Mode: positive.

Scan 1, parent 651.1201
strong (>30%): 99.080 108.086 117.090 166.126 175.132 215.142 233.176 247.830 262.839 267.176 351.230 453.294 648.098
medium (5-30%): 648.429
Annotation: Unassigned. Observed at 541 s.

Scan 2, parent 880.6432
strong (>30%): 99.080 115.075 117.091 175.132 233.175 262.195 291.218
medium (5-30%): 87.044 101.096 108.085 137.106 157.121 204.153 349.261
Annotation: Low-mass fragments fit 117.091 C6H13O2+, 101.096 C6H13O+, 99.080 C6H11O+, 87.044 C4H7O2+. Observed at 541 s.

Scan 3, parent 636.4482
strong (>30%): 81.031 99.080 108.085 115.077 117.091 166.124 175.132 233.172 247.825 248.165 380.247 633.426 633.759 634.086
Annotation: Low-mass fragments fit 117.091 C6H13O2+, 99.080 C6H11O+. Observed at 541 s.

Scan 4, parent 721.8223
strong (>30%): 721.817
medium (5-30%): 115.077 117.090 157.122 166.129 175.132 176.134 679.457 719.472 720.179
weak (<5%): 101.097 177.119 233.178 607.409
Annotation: Low-mass fragments fit 157.122 C9H17O2+. Observed at 542 s.

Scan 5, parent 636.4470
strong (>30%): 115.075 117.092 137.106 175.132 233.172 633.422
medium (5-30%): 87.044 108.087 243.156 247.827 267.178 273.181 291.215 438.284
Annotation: Low-mass fragments fit 137.106 C8H13N2+, 115.075 C6H11O2+, 87.044 C4H7O2+. Observed at 542 s.

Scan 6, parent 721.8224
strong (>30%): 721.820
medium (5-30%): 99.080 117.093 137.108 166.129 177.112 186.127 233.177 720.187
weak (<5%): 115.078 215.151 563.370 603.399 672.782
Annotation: Low-mass fragments fit 137.108 C8H13N2+, 99.080 C6H11O+. Observed at 542 s.

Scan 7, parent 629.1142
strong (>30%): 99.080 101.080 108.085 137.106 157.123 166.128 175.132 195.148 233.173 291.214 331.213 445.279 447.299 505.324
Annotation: Low-mass fragments fit 157.123 C9H17O2+, 137.106 C8H13N2+, 99.080 C6H11O+. Observed at 543 s.

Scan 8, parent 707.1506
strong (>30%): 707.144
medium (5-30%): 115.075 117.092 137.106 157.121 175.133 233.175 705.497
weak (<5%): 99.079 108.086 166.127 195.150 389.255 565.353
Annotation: Not annotated. Observed at 544 s.

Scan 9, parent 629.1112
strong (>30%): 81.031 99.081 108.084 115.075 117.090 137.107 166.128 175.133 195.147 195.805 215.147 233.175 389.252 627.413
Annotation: Low-mass fragments fit 137.107 C8H13N2+, 115.075 C6H11O2+, 99.081 C6H11O+. Observed at 545 s.

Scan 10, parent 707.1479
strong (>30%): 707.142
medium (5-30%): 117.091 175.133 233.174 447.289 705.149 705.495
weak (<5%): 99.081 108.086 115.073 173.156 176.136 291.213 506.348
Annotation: Low-mass fragments fit 117.091 C6H13O2+. Observed at 546 s.

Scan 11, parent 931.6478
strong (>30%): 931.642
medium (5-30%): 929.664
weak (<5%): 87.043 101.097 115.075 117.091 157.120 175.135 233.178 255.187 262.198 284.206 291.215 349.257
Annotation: Low-mass fragments fit 117.091 C6H13O2+, 115.075 C6H11O2+. Observed at 547 s.

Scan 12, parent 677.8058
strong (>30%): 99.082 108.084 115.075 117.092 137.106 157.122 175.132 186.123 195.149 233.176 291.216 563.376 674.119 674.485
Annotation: Low-mass fragments fit 157.122 C9H17O2+, 115.075 C6H11O2+. Observed at 547 s.

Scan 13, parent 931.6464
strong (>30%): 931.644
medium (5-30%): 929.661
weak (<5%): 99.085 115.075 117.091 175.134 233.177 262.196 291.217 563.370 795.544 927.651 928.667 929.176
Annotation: Low-mass fragments fit 117.091 C6H13O2+, 115.075 C6H11O2+. Observed at 547 s.

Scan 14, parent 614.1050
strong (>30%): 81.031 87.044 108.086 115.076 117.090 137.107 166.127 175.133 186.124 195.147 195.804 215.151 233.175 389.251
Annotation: Low-mass fragments fit 137.107 C8H13N2+, 87.044 C4H7O2+. Observed at 549 s.

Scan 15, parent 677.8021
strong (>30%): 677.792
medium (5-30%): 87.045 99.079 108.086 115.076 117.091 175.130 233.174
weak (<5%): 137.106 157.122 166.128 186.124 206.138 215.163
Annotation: Low-mass fragments fit 157.122 C9H17O2+, 137.106 C8H13N2+, 117.091 C6H13O2+. Observed at 549 s.

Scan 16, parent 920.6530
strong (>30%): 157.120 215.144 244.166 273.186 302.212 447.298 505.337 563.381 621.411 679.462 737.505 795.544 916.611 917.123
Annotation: No annotation. Observed at 549 s.

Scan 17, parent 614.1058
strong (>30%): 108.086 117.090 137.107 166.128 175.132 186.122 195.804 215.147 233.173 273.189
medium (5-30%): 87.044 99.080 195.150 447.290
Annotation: Low-mass fragments fit 137.107 C8H13N2+, 87.044 C4H7O2+. Observed at 550 s.

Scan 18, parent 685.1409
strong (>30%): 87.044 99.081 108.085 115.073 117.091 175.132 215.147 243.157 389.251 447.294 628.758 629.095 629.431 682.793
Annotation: Low-mass fragments fit 117.091 C6H13O2+, 87.044 C4H7O2+. Observed at 550 s.

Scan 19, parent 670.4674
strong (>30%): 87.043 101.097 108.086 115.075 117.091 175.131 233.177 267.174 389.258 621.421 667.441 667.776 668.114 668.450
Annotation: Low-mass fragments fit 117.091 C6H13O2+, 101.097 C6H13O+. Observed at 550 s.

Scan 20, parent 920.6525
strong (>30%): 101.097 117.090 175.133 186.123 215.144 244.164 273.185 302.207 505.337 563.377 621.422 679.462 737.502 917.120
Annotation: Unassigned. Observed at 551 s.

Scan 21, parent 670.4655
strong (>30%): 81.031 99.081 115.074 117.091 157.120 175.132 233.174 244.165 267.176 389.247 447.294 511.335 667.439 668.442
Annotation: Low-mass fragments fit 117.091 C6H13O2+, 99.081 C6H11O+. Observed at 552 s.

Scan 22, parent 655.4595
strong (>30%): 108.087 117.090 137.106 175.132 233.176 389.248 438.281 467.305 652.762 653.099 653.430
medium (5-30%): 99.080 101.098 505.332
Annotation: Low-mass fragments fit 137.106 C8H13N2+, 99.080 C6H11O+. Observed at 553 s.

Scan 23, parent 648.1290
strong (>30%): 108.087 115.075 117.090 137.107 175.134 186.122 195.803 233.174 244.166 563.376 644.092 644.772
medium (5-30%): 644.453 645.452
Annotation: Low-mass fragments fit 137.107 C8H13N2+, 115.075 C6H11O2+. Observed at 553 s.

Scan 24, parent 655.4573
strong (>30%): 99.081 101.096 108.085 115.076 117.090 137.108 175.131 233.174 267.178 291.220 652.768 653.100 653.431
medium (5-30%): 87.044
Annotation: Low-mass fragments fit 137.108 C8H13N2+, 101.096 C6H13O+, 99.081 C6H11O+, 87.044 C4H7O2+. Observed at 553 s.

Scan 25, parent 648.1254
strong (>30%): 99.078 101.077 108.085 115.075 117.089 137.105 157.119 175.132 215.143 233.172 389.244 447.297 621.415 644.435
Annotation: No confident match or formula. Observed at 553 s.

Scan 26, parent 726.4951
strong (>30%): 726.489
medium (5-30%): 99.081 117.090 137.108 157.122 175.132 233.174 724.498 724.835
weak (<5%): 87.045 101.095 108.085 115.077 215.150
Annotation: Low-mass fragments fit 157.122 C9H17O2+, 99.081 C6H11O+. Observed at 556 s.

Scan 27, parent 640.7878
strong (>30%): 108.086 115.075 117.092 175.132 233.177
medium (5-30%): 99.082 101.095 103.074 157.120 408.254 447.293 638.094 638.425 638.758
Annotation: Low-mass fragments fit 115.075 C6H11O2+. Observed at 556 s.

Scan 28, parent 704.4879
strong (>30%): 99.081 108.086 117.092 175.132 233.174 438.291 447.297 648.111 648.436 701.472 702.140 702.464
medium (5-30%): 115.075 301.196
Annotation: Low-mass fragments fit 115.075 C6H11O2+, 99.081 C6H11O+. Observed at 557 s.

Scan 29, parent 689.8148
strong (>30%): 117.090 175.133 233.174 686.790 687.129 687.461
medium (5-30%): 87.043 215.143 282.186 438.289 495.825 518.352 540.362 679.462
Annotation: Low-mass fragments fit 87.043 C4H7O2+. Observed at 560 s.
